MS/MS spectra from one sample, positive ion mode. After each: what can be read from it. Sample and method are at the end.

{"spectrum_id": "S1", "z": "1+", "parent_mz": 344.2068, "x": [93.0699,95.0494,97.0648,99.0440,109.0648,127.0754,133.1013,135.0809,139.0754,149.0962,151.0757,163.0755,165.0916,181.0861,203.1064,217.1227,245.1181,263.1287,273.1177,273.1475,281.1392,291.1237,291.1603,299.1313,309.0981,309.1342,309.1708,327.1452], "i": [28,35,28,54,42,31,30,33,66,32,40,29,46,58,34,39,42,66,27,34,51,80,73,81,34,100,63,47], "ann": ["C7H9+","C6H7O+","C6H9O+","C5H7O2+","C7H9O+","C7H11O2+","","C9H11O+","C8H11O2+","","C9H11O2+","C10H11O2+","C10H13O2+","C10H13O3+","","C14H17O2+","C15H17O3+ (C2H13NO3 lost)","C15H19O4+ (C2H11NO2 lost)","","","C15H21O5+ (C2H9NO lost)","","C17H23O4+ (2 H2O + NH3 lost)","","","","C17H25O5+ (H2O + NH3 lost)",""]}
Interpretation: Ion C17H30NO6+, likely [M+NH4]+ of C17H26O6; structure open. Observed at 274 s.

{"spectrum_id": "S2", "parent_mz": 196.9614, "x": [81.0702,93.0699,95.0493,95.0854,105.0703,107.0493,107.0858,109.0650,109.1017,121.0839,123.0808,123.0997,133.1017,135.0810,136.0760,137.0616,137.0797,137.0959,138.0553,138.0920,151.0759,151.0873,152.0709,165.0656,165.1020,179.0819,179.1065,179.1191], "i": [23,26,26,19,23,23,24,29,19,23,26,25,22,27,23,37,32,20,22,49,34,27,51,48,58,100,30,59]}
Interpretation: Likely inorganic or metal-containing ion. This scan alone may not settle the call. Observed at 39 s.

{"spectrum_id": "S3", "z": "1+", "parent_mz": 304.2119, "x": [95.0492,95.0855,97.0649,99.0442,109.0649,111.0806,123.0804,125.0600,127.0755,139.0755,141.0910,149.0961,153.0911,165.0913,167.1069,169.0861,179.1069,183.1016,191.1064,205.1224,223.1330,233.1176,241.1440,251.0928,251.1283,251.1644,269.1025,269.1385], "i": [34,28,42,75,67,35,37,29,33,31,35,27,51,29,47,31,27,45,29,50,65,49,33,27,94,31,37,100], "ann": ["C6H7O+","C7H11+","C6H9O+","C5H7O2+","C7H9O+","C7H11O+","","C7H9O2+","C7H11O2+","C8H11O2+","C8H13O2+","","C9H13O2+","C10H13O2+","C10H15O2+","","","","C12H15O2+","C13H17O2+ (C2H13NO3 lost)","C13H19O3+ (C2H11NO2 lost)","","C13H21O4+ (C2H9NO lost)","","","C15H23O3+ (2 H2O + NH3 lost)","",""]}
Interpretation: Ion formula probably C15H30NO5+. This scan alone may not settle the call. Observed at 237 s.

{"spectrum_id": "S4", "z": "1+", "parent_mz": 167.0704, "x": [79.0544,81.0701,83.0605,84.0445,84.9598,85.0649,91.0543,93.0700,95.0491,95.0855,97.0285,97.0649,102.9704,107.0605,107.0856,109.0649,120.9809,121.0649,121.1013,123.0805,125.0596,125.0708,125.0961,131.0855,139.0753,149.0600,149.0962,167.0700], "i": [19,18,18,10,69,23,17,27,12,12,12,22,23,11,54,61,17,35,27,18,52,50,28,13,16,100,44,66], "ann": ["C6H7+ (C3H4O3 lost)","C6H9+ (C3H2O3 lost)","","","","C5H9O+ (C4H2O2 lost)","C7H7+ (C2H4O3 lost)","C7H9+ (C2H2O3 lost)","C6H7O+ (C3H4O2 lost)","C7H11+ (C2O3 lost)","C5H5O2+ (C4H6O lost)","C6H9O+ (C3H2O2 lost)","","","","C7H9O+ (C2H2O2 lost)","","C8H9O+ (CH2O2 lost)","","","C7H9O2+ (C2H2O lost)","","","","C8H11O2+ (CO lost)","C9H9O2+ (H2O lost)","","precursor"]}
Interpretation: Ion C9H11O3+, likely [M+H]+ of C9H10O3; structure open. Observed at 151 s.
Ranked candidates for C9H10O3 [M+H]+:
  3-phenyllactic acid, O=C(O)C(O)Cc1ccccc1, p=6%
  3-[5-(hydroxymethyl)furan-2-yl]-2-methylprop-2-enal, CC(C=O)=Cc1ccc(CO)o1, p=4%
  none of these, p=90%

{"spectrum_id": "S5", "z": "1+", "parent_mz": 346.2225, "x": [95.0491,99.0442,109.0649,123.0806,147.0802,153.0908,165.0912,167.1065,177.0907,183.1015,191.1068,205.0865,219.1024,229.1222,235.1329,247.0970,247.1334,265.1077,265.1439,275.0918,275.1281,283.1184,283.1546,293.1025,293.1386,311.1127,311.1485,329.1232], "i": [34,41,63,26,25,33,56,46,25,28,26,26,41,27,25,44,47,73,96,29,37,39,52,68,65,100,39,44], "ann": ["C6H7O+","C5H7O2+","C7H9O+","","C10H11O+","C9H13O2+","C10H13O2+","C10H15O2+","C11H13O2+","C10H15O3+","","","","C15H17O2+","C14H19O3+","","C15H19O3+ (C2H13NO3 lost)","","C15H21O4+ (C2H11NO2 lost)","","","","C15H23O5+ (C2H9NO lost)","","","","",""]}
Interpretation: Ion C17H32NO6+, likely [M+NH4]+ of C17H28O6; structure open. Observed at 219 s.

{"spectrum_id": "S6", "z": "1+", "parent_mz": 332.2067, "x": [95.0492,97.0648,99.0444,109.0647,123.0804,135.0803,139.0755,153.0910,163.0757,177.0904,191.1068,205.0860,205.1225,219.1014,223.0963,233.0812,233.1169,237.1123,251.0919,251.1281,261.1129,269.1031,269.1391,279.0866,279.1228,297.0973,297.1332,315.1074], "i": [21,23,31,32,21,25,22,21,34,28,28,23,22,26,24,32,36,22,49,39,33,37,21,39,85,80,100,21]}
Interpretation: Likely calcium adduct ion: CaC11H33N4O3Na+. Observed at 197 s.

{"spectrum_id": "S7", "z": "1+", "parent_mz": 288.1807, "x": [93.0702,95.0492,95.0857,97.0648,99.0441,109.0649,123.0805,125.0598,127.0754,135.0806,149.0967,153.0912,165.0909,167.1067,175.1119,177.0912,183.1018,193.0863,207.1019,207.1380,209.1178,217.1223,225.1127,235.0973,235.1331,253.1066,253.1429,271.1183], "i": [15,40,16,14,41,25,19,19,24,18,16,51,42,19,22,17,62,36,38,21,18,22,28,48,58,100,60,52], "ann": ["C7H9+","C6H7O+","C7H11+","C6H9O+","C5H7O2+","C7H9O+","","C7H9O2+","C7H11O2+","C9H11O+","","C9H13O2+","","C10H15O2+","C12H15O+","C11H13O2+","C10H15O3+","C11H13O3+ (C3H13NO2 lost)","C12H15O3+ (C2H11NO2 lost)","C13H19O2+ (CH7NO3 lost)","C12H17O3+ (C2H9NO2 lost)","C14H17O2+ (H9NO3 lost)","C12H17O4+ (C2H9NO lost)","","C14H19O3+ (2 H2O + NH3 lost)","","C14H21O4+ (H2O + NH3 lost)",""]}
Interpretation: Ion C14H26NO5+, likely [M+NH4]+ of C14H22O5; structure open. Observed at 251 s.

{"spectrum_id": "S8", "z": "1+", "parent_mz": 204.1232, "x": [81.0702,83.0493,84.0448,87.0442,98.0965,99.0807,109.0649,114.0913,118.1223,123.0805,125.0595,126.0551,126.0915,127.0758,138.0551,140.0707,141.0911,144.0655,144.1021,151.0754,154.0862,158.1176,162.0337,169.0860,172.1333,186.1131,187.0969,204.1227], "i": [18,11,17,12,11,13,32,13,14,20,12,27,40,24,35,15,54,21,30,22,20,15,13,64,100,15,28,51], "ann": ["C6H9+","C5H7O+","C4H6NO+","C4H7O2+","C6H12N+","C6H11O+","C7H9O+ (C2H9NO3 lost)","C6H12NO+ (C3H6O3 lost)","C6H16NO+ (C3H2O3 lost)","","C7H9O2+ (C2H9NO2 lost)","C6H8NO2+ (C3H10O2 lost)","C7H12NO+ (C2H6O3 lost)","C7H11O2+ (C2H7NO2 lost)","C7H8NO2+ (C2H10O2 lost)","C7H10NO2+ (C2H8O2 lost)","C8H13O2+ (CH5NO2 lost)","C6H10NO3+ (C3H8O lost)","C7H14NO2+ (C2H4O2 lost)","C9H11O2+ (2 H2O + NH3 lost)","C8H12NO2+ (CH6O2 lost)","C8H16NO2+ (CH2O2 lost)","","C9H13O3+ (H2O + NH3 lost)","","C9H16NO3+ (H2O lost)","C9H15O4+ (NH3 lost)","precursor"]}
Interpretation: Ion formula C9H18NO4+; adduct and structure open. Observed at 76 s.

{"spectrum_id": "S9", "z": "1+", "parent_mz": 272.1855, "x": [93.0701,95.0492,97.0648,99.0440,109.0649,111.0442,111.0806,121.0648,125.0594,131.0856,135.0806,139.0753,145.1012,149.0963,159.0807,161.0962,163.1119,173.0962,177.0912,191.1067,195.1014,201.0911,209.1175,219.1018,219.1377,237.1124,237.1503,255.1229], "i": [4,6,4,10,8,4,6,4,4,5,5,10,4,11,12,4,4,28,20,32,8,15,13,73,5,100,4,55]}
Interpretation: Ion formula probably C14H26NO4+. The call may need more than this one scan. Some main peaks are unassigned, so the spectrum may be mixed. Observed at 234 s.

{"spectrum_id": "S10", "z": "1+", "parent_mz": 330.2277, "x": [95.0491,99.0442,107.0856,109.0650,111.0805,123.0804,125.0596,127.0753,135.0804,139.0757,149.0962,153.0909,159.1167,165.0909,167.1066,231.1382,249.1118,249.1490,259.1331,259.1691,267.1237,267.1605,277.1078,277.1440,277.1801,295.1181,295.1544,313.1279], "i": [41,61,32,49,30,30,29,45,29,31,31,35,46,26,54,51,32,60,28,37,31,53,45,75,56,72,100,38], "ann": ["C6H7O+","C5H7O2+","C8H11+","C7H9O+","C7H11O+","","C7H9O2+","C7H11O2+","C9H11O+","C8H11O2+","","C9H13O2+","C12H15+","C10H13O2+","C10H15O2+","C15H19O2+ (C2H13NO3 lost)","","C15H21O3+ (C2H11NO2 lost)","","C17H23O2+ (H9NO3 lost)","","","","","C17H25O3+ (2 H2O + NH3 lost)","","",""]}
Interpretation: Ion C17H32NO5+, likely [M+NH4]+ of C17H28O5; structure open. Observed at 290 s.

{"spectrum_id": "S11", "z": "1+", "parent_mz": 251.1642, "x": [81.0701,83.0493,93.0700,95.0856,99.0441,105.0700,107.0856,109.0649,119.0856,123.0805,127.0754,133.1012,135.0805,145.1013,149.0962,151.1119,157.1013,173.0963,173.1326,175.0756,175.1119,191.1068,191.1431,197.1325,215.1432,233.1157,233.1522,251.1630], "i": [26,21,28,38,33,27,29,64,20,72,23,31,21,25,24,41,22,23,39,27,76,29,83,35,93,50,100,28], "ann": ["C6H9+","C5H7O+","C7H9+","C7H11+","C5H7O2+","C8H9+","C8H11+","C7H9O+","C9H11+","","C7H11O2+","","C9H11O+","C11H13+","","C10H15O+","C12H13+ (C3H10O3 lost)","C12H13O+ (C3H10O2 lost)","C13H17+ (C2H6O3 lost)","","C12H15O+ (C3H8O2 lost)","C12H15O2+ (C3H8O lost)","C13H19O+ (C2H4O2 lost)","C15H17+ (3 H2O lost)","C15H19O+ (2 H2O lost)","","","precursor"]}
Interpretation: Ion C15H23O3+, likely [M+H]+ of C15H22O3; structure open. Observed at 293 s.

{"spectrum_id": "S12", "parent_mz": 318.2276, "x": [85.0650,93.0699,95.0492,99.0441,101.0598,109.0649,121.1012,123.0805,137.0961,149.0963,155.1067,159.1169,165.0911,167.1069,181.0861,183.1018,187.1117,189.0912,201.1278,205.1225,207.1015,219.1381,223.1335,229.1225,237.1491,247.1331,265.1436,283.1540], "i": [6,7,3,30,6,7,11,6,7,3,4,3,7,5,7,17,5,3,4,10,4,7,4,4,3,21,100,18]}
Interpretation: Ion formula probably C16H32NO5+. The call may need more than this one scan. Some main peaks are unassigned, so the spectrum may be mixed. Observed at 279 s.

{"spectrum_id": "S13", "z": "1+", "parent_mz": 208.1463, "x": [84.9599,86.0968,88.0759,94.0654,98.0966,101.0598,107.0855,115.0755,116.1071,130.1227,132.0445,134.0738,135.0444,148.0751,149.0603,150.1001,152.0836,162.0901,164.1072,166.0957,172.1698,180.1021,190.0506,190.0851,190.1214,190.1368,190.1584,208.1472], "i": [1,1,1,1,2,1,1,2,3,4,5,2,2,1,1,1,4,4,8,2,17,1,1,5,7,2,2,100], "ann": ["","C5H12N+","C4H10NO+","","C6H12N+","","","","C6H14NO+ (C4H9Cl lost)","C7H16NO+ (C3H7Cl lost)","","C6H13ClN+ (C4H10O lost)","","","","","C6H15ClNO+ (C4H8 lost)","","","","C10H22NO+ (HCl lost)","","","","","C10H21ClN+ (H2O lost)","","precursor"]}
Interpretation: Ion formula probably C10H23ClNO+. Observed at 225 s.

{"spectrum_id": "S14", "z": "1+", "parent_mz": 290.1964, "x": [85.0650,95.0491,99.0441,101.0599,107.0857,109.0649,111.0441,125.0597,127.0753,135.0802,139.0756,149.0964,151.0756,163.0756,165.0911,167.1067,173.0962,177.0915,191.1067,193.0854,195.1017,209.1171,219.1016,237.0774,237.1122,255.0862,255.1230,273.1325], "i": [14,18,20,11,9,22,9,21,11,9,11,25,65,9,10,28,9,13,30,12,29,50,26,12,100,17,57,11], "ann": ["C5H9O+","C6H7O+","C5H7O2+","C5H9O2+","C8H11+","C7H9O+","C6H7O2+","C7H9O2+","C7H11O2+","C9H11O+","C8H11O2+","","C9H11O2+","","","","C12H13O+","C11H13O2+","C12H15O2+ (C2H13NO3 lost)","","C11H15O3+ (C3H13NO2 lost)","C12H17O3+ (C2H11NO2 lost)","","","","","",""]}
Interpretation: Ion formula C14H28NO5+; adduct and structure open. This scan alone may not settle the call. Observed at 167 s.

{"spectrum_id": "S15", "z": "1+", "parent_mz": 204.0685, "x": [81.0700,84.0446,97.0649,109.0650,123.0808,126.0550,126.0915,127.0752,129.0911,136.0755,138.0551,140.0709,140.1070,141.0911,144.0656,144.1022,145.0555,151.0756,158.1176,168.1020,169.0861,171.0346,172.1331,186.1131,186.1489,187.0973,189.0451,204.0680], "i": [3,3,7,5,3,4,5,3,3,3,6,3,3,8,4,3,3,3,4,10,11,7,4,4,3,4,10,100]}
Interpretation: Low-mass fragments fit 144.1022 C7H14NO2+, 144.0656 C6H10NO3+, 141.0911 C8H13O2+, 140.1070 C8H14NO+, 140.0709 C7H10NO2+, 129.0911 C7H13O2+, 127.0752 C7H11O2+, 126.0915 C7H12NO+, 126.0550 C6H8NO2+, 109.0650 C7H9O+, 97.0649 C6H9O+, 84.0446 C4H6NO+, 81.0700 C6H9+. Observed at 65 s.

{"spectrum_id": "S16", "z": "1+", "parent_mz": 276.1443, "x": [85.0286,86.0965,88.1121,95.0495,96.0443,98.0600,99.0443,103.0392,115.0392,121.0649,126.0552,138.0551,144.0656,163.0757,167.0710,168.0654,173.1286,181.0862,186.0763,195.1023,199.0602,201.1235,217.0717,223.0962,223.1324,241.0710,241.1075,276.1449], "i": [79,12,7,4,4,7,5,16,14,5,13,59,9,4,6,12,32,4,9,5,6,6,11,11,6,6,9,100], "ann": ["C4H5O2+","C5H12N+","C5H14N+","C6H7O+","C5H6NO+","C5H8NO+","C5H7O2+","C4H7O3+","C5H7O3+","C8H9O+","C6H8NO2+","C7H8NO2+","C6H10NO3+","C10H11O2+","C9H11O3+","","","C10H13O3+ (C2H9NO3 lost)","C8H12NO4+ (C4H10O2 lost)","C11H15O3+ (CH7NO3 lost)","C9H11O5+ (C3H11NO lost)","","C9H13O6+ (C3H9N lost)","C12H15O4+ (2 H2O + NH3 lost)","","","C12H17O5+ (H2O + NH3 lost)","precursor"]}
Interpretation: Ion formula probably C12H22NO6+. Observed at 78 s.

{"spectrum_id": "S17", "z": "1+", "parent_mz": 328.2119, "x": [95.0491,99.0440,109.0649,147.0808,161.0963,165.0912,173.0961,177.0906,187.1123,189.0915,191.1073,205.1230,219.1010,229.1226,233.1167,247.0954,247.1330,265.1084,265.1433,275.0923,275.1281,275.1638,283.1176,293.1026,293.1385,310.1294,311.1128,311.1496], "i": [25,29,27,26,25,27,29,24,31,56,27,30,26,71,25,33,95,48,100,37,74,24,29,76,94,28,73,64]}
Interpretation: Ion formula C17H30NO5+; adduct and structure open. Observed at 250 s.

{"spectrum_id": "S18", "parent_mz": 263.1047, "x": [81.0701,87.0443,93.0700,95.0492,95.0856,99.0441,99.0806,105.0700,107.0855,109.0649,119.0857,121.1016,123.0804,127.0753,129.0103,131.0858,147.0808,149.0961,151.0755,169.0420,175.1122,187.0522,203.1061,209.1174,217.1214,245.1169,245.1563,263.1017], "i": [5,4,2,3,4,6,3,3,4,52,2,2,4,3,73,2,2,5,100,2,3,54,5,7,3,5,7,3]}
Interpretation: Low-mass fragments fit 151.0755 C9H11O2+, 109.0649 C7H9O+, 99.0441 C5H7O2+, 81.0701 C6H9+. Observed at 270 s.

{"spectrum_id": "S19", "z": "1+", "parent_mz": 304.1757, "x": [85.0288,95.0492,99.0443,109.0648,123.0804,125.0597,139.0753,143.0703,145.0984,149.0959,163.0755,181.0863,191.0706,205.0863,205.1227,209.0813,223.0978,223.1327,233.0803,233.1178,241.0708,241.1064,251.0914,251.1276,269.0662,269.1021,269.1381,287.1121], "i": [65,43,38,33,31,89,33,54,38,35,30,34,34,36,38,35,65,35,39,43,33,33,93,70,38,100,56,42], "ann": ["C4H5O2+","C6H7O+","C5H7O2+","C7H9O+","","C7H9O2+","C8H11O2+","C7H11O3+","","","C10H11O2+","","C11H11O3+","C12H13O3+ (C2H13NO3 lost)","C13H17O2+ (CH9NO4 lost)","C11H13O4+ (C3H13NO2 lost)","","C13H19O3+ (CH7NO3 lost)","","C14H17O3+ (H9NO3 lost)","","C12H17O5+ (C2H9NO lost)","","C14H19O4+ (2 H2O + NH3 lost)","","","C14H21O5+ (H2O + NH3 lost)",""]}
Interpretation: Ion formula probably C14H26NO6+. Observed at 151 s.

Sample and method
Source given for the study: environmental samples
Acquired on: Q Exactive
Study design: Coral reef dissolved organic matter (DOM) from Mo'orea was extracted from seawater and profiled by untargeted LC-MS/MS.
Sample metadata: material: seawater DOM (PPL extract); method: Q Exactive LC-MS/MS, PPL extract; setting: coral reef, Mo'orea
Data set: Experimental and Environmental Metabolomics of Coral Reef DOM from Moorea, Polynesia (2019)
